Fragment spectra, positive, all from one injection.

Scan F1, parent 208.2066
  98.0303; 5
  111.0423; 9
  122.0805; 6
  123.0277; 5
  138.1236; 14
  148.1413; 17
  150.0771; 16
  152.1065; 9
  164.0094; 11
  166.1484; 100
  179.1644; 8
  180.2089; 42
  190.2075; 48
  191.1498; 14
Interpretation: Best ion formula, uncertain: C14H26N+. Much of the strong signal is not assigned to this ion. It comes off at 3.9 min.

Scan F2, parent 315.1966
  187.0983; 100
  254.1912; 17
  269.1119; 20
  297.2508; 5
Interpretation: Ion formula C20H27O3+; adduct and structure open. This scan alone may not settle the call. Much of the strong signal is not assigned to this ion. It comes off at 4.0 min.

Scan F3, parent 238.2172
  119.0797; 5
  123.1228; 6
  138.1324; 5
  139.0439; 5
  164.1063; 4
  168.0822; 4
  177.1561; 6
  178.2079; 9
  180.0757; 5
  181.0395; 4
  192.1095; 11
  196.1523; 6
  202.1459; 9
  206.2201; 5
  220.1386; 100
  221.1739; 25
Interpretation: Ion formula C15H28NO+; adduct and structure open. Another ion of the same compound would help confirm this. Much of the strong signal is not assigned to this ion. It comes off at 4.1 min.

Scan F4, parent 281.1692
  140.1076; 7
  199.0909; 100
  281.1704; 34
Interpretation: C15H25N2OS+; most likely C15H24N2OS as [M+H]+. No structure assigned. It comes off at 4.1 min.
Possible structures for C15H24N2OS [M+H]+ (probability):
  1,3-dicyclohexyl-2-sulfanylideneimidazolidin-4-one, O=C1CN(C2CCCCC2)C(=S)N1C1CCCCC1 (37%)
  5-cyclohexyl-2-(cyclohexylamino)-1,3-thiazol-4-ol, Oc1nc(NC2CCCCC2)sc1C1CCCCC1 (21%)
  O=C1C(C2CCCCC2)NC(=S)N1C1CCCCC1 (in silico) (3%)
  not listed (39%)
Peaks:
  140.1076 = C8H14NO+ loss of C7H11NS
  199.0909 = C9H15N2OS+ loss of C6H10
  281.1704 = C15H25N2OS+ (precursor)

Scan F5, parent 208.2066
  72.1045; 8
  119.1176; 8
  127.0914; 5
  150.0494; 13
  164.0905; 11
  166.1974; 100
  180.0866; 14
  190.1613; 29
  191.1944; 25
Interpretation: Best ion formula, uncertain: C14H26N+. Much of the strong signal is not assigned to this ion. It comes off at 4.1 min.

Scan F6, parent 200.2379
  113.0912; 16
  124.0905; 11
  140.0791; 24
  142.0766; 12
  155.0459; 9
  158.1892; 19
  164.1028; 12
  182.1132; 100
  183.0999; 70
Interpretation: Best ion formula, uncertain: C13H30N+. Much of the strong signal is not assigned to this ion. It comes off at 4.1 min.

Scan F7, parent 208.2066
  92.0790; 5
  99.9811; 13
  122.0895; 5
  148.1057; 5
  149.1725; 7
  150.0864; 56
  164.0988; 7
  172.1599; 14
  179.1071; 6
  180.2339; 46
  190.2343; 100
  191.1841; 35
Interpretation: Best ion formula, uncertain: C14H26N+. Much of the strong signal is not assigned to this ion. It comes off at 4.3 min.

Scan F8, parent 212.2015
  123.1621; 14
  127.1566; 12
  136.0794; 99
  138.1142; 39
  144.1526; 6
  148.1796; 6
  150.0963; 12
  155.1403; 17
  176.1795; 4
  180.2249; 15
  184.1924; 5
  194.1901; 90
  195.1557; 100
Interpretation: Best ion formula, uncertain: C13H26NO+. Much of the strong signal is not assigned to this ion. It comes off at 4.3 min.

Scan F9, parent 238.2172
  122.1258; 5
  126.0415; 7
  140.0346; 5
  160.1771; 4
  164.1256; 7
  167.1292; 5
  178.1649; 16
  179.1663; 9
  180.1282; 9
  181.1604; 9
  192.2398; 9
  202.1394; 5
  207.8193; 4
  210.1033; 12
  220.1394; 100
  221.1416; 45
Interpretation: Best ion formula, uncertain: C15H28NO+. This scan alone may not settle the call. Much of the strong signal is not assigned to this ion. It comes off at 4.4 min.

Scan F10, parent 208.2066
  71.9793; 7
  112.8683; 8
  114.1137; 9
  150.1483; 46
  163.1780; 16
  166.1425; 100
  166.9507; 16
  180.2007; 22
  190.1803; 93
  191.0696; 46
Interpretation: Best ion formula, uncertain: C14H26N+. Much of the strong signal is not assigned to this ion. It comes off at 4.4 min.

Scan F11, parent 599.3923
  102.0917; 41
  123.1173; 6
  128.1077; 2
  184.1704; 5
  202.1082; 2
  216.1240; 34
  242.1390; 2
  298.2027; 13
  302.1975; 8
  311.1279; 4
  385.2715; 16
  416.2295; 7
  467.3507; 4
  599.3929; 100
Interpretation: Candidate ion formulas, none certain: C31H55N2O9+ 0.66. If C31H55N2O9+: assigned ions: 467.3507 C26H47N2O5+, 416.2295 C20H34NO8+, 385.2715 C20H37N2O5+, 311.1279 C19H19O4+, 302.1975 C15H28NO5+, 298.2027 C16H28NO4+, 242.1390 C12H20NO4+, 216.1240 C10H18NO4+, 202.1082 C9H16NO4+, 184.1704 C11H22NO+, 128.1077 C7H14NO+, 123.1173 C9H15+, 102.0917 C5H12NO+. It comes off at 4.4 min.

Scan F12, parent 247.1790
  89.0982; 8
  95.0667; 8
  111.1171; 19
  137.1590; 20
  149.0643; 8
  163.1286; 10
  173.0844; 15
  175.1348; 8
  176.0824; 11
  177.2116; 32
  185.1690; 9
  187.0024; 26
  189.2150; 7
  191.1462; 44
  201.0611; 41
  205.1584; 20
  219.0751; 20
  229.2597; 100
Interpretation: Best ion formula, uncertain: C13H24N2NaO+. Another ion of the same compound would help confirm this. Much of the strong signal is not assigned to this ion. It comes off at 4.4 min.

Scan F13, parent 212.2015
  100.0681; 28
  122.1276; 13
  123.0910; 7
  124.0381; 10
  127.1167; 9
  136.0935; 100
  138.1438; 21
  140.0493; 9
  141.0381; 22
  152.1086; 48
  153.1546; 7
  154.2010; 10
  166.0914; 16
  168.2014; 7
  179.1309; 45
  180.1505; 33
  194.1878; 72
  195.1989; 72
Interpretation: Best ion formula, uncertain: C13H26NO+. Much of the strong signal is not assigned to this ion. It comes off at 4.5 min.

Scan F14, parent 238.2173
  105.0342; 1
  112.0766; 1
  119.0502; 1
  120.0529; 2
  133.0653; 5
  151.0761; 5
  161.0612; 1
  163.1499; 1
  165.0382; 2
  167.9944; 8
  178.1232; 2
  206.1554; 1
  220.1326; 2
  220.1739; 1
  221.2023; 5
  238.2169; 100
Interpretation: Best ion formula, uncertain: C15H28NO+. Another ion of the same compound would help confirm this. It comes off at 4.5 min.

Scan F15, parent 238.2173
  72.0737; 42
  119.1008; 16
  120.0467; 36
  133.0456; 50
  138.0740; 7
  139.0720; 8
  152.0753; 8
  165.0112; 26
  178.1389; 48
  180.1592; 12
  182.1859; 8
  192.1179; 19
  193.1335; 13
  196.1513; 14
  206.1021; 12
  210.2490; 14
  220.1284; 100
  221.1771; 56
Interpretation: Best ion formula, uncertain: C15H28NO+. Another ion of the same compound would help confirm this. Much of the strong signal is not assigned to this ion. It comes off at 4.5 min.

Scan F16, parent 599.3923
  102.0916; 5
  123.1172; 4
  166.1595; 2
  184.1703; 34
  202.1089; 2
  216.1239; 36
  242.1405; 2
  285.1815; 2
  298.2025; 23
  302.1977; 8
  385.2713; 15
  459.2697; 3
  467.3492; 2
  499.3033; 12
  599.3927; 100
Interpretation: Candidate ion formulas, none certain: C31H55N2O9+ 0.75. If C31H55N2O9+: fragment formulas: 499.3033 C25H43N2O8+, 467.3492 C26H47N2O5+, 385.2713 C20H37N2O5+, 302.1977 C15H28NO5+, 298.2025 C16H28NO4+, 285.1815 C14H25N2O4+, 242.1405 C12H20NO4+, 216.1239 C10H18NO4+, 202.1089 C9H16NO4+, 184.1703 C11H22NO+, 166.1595 C11H20N+, 123.1172 C9H15+, 102.0916 C5H12NO+. It comes off at 4.6 min.

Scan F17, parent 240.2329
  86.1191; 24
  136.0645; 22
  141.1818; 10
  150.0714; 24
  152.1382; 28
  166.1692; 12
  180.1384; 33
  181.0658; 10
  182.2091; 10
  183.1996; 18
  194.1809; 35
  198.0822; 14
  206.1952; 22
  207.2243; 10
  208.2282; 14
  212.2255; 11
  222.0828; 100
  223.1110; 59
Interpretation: Best ion formula, uncertain: C15H30NO+. This scan alone may not settle the call. Much of the strong signal is not assigned to this ion. It comes off at 4.6 min.

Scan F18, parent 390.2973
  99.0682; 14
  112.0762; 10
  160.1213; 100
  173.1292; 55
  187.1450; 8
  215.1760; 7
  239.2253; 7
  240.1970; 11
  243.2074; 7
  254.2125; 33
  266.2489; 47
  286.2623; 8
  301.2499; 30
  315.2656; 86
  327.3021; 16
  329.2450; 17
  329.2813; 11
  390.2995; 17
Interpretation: Precursor loses C2H5NO2 to 315.2656. Small ions: 173.1292 C8H17N2O2+, 112.0762 C6H10NO+. Candidate ion formulas, none certain: C19H40N3O5+ 0.43. It comes off at 4.7 min.

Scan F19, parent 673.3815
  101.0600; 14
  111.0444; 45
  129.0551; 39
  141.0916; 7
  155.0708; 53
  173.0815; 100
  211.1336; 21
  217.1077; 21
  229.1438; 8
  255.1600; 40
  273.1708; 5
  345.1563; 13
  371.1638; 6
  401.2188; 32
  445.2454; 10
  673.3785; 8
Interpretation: Best ion formula, uncertain: C34H57O13+. Another ion of the same compound would help confirm this. It comes off at 4.7 min.
Peaks:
  101.0600 = C5H9O2+
  111.0444 = C6H7O2+
  129.0551 = C6H9O3+
  141.0916 = C8H13O2+
  155.0708 = C8H11O3+
  173.0815 = C8H13O4+
  211.1336 = C12H19O3+
  217.1077 = C10H17O5+
  229.1438 = C12H21O4+
  255.1600 = C14H23O4+
  273.1708 = C14H25O5+
  345.1563 = C16H25O8+
  401.2188 = C20H33O8+
  445.2454 = C22H37O9+
  673.3785 = C34H57O13+ (precursor)

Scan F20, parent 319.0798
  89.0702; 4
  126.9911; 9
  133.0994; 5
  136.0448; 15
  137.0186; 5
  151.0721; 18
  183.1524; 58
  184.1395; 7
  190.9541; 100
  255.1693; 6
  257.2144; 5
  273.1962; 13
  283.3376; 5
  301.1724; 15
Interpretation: Best ion formula, uncertain: C20H15O2S+. This scan alone may not settle the call. Much of the strong signal is not assigned to this ion. It comes off at 4.7 min.

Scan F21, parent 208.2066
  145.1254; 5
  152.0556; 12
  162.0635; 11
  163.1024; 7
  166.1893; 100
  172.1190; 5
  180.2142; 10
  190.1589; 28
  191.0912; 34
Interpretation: Best ion formula, uncertain: C14H26N+. Much of the strong signal is not assigned to this ion. It comes off at 4.7 min.

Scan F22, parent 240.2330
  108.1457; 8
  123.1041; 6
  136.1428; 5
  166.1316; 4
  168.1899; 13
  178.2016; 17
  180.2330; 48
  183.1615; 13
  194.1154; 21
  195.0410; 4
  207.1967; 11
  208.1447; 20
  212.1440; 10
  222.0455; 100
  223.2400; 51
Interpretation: Best ion formula, uncertain: C15H30NO+. This scan alone may not settle the call. Much of the strong signal is not assigned to this ion. It comes off at 4.8 min.

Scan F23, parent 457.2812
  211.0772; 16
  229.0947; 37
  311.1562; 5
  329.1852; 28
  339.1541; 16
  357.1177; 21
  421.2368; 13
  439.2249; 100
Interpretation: Best ion formula, uncertain: C24H41O8+. This scan alone may not settle the call. Much of the strong signal is not assigned to this ion. It comes off at 4.8 min.

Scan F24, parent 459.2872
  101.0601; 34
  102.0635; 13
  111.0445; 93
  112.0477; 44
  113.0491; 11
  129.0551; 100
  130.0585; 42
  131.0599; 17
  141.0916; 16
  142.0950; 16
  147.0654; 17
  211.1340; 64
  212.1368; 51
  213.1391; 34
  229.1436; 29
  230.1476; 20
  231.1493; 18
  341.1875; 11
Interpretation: Best ion formula, uncertain: C24H41O8+. What was isolated is the M+2 isotope of that ion. It comes off at 4.9 min.

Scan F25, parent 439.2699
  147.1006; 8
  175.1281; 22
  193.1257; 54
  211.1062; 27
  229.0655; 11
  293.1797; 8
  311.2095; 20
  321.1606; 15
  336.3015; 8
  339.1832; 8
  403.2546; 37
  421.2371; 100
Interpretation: Ion formula C24H39O7+; adduct and structure open. This scan alone may not settle the call. Much of the strong signal is not assigned to this ion. It comes off at 4.9 min.

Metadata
Organism: Homo sapiens
Acquired on: LTQ Orbitrap Velos
Strain: HEK293T-ACE2
Treatment: mock infection
Material: cells
Time: 24 h
Dataset: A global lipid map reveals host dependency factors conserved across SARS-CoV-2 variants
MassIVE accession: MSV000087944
